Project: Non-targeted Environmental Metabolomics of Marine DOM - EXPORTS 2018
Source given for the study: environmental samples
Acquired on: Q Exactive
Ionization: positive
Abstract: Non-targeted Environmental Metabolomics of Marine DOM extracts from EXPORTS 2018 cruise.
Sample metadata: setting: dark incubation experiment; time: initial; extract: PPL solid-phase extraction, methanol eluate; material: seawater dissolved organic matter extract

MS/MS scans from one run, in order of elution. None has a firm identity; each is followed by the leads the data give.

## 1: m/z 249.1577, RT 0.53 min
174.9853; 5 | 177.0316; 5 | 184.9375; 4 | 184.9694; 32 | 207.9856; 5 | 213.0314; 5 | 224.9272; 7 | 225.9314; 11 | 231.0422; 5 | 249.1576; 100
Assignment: Composition C12H22N2NaO2+; not identified further. Another ion of the same compound would help confirm this.

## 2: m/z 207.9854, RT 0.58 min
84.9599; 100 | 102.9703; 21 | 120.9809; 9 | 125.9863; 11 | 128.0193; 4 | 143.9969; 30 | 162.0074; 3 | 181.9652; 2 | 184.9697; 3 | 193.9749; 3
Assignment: Likely inorganic or metal-containing ion.

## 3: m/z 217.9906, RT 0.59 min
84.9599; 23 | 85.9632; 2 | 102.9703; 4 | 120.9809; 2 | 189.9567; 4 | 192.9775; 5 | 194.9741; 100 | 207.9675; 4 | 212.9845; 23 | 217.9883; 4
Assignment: Likely inorganic or metal-containing ion.

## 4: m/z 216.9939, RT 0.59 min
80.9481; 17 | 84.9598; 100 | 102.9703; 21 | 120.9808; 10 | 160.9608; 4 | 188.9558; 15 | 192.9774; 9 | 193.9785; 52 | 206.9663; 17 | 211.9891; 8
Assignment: Likely inorganic or metal-containing ion.

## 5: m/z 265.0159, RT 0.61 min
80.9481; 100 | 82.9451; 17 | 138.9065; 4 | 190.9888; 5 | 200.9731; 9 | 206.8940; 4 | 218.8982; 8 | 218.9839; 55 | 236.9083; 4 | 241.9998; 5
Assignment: Likely inorganic or metal-containing ion.

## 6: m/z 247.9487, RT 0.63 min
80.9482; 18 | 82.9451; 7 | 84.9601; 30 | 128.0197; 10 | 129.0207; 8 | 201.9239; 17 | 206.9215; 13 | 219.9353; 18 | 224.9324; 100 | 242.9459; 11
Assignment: Likely inorganic or metal-containing ion.

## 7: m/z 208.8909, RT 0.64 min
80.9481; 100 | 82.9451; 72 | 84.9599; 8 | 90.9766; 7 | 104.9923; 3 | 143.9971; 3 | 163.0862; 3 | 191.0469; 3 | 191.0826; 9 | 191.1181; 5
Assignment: Likely inorganic or metal-containing ion.

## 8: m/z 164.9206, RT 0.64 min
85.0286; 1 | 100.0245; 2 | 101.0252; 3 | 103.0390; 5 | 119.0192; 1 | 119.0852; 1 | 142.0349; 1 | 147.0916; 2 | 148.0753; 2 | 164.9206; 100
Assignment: Unassigned.

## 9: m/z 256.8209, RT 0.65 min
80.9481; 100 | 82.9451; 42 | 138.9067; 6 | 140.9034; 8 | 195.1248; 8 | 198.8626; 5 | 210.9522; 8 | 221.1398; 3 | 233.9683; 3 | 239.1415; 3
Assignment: Likely inorganic or metal-containing ion.

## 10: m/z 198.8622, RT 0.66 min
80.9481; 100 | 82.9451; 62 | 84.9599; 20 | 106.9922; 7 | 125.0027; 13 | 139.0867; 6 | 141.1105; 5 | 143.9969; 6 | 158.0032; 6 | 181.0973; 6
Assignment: Likely inorganic or metal-containing ion.

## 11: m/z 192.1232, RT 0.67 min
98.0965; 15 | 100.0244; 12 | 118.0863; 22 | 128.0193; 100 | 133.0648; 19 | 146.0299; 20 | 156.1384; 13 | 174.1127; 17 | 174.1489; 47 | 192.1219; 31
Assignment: Ion formula probably C8H18NO4+.

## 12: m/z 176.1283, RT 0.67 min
84.9599; 13 | 85.0286; 12 (C4H5O2+) | 88.0758; 20 (C4H10NO+) | 114.0914; 16 (C6H12NO+) | 117.0546; 19 (C5H9O3+) | 125.0026; 13 | 132.1019; 29 (C6H14NO2+) | 158.0965; 8 | 158.1175; 17 (C8H16NO2+) | 176.1281; 100 (C8H18NO3+ (precursor))
Assignment: Ion C8H18NO3+, likely [M+H]+ of C8H17NO3; structure open.

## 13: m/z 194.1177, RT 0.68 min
130.0167; 7 | 134.8867; 2 | 135.0441; 19 (C8H7O2+) | 136.0758; 2 (C8H10NO+) | 138.0660; 1 | 148.0756; 2 (C9H10NO+) | 148.1119; 2 (C10H14N+) | 176.0700; 2 | 176.1067; 6 (C11H14NO+) | 194.1175; 100 (C11H16NO2+ (precursor))
Assignment: Ion C11H16NO2+, likely [M+H]+ of C11H15NO2; structure open.

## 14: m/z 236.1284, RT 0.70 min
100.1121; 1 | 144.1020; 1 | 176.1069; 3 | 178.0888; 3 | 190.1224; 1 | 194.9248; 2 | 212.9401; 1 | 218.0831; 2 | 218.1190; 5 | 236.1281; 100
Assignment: Composition C13H18NO3+; not identified further.

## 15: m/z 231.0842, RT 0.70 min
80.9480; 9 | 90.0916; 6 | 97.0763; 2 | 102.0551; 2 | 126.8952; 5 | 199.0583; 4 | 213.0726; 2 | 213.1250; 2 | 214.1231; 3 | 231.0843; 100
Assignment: Ion formula probably C8H16NaO6+. This spectrum alone may not be enough to confirm it.
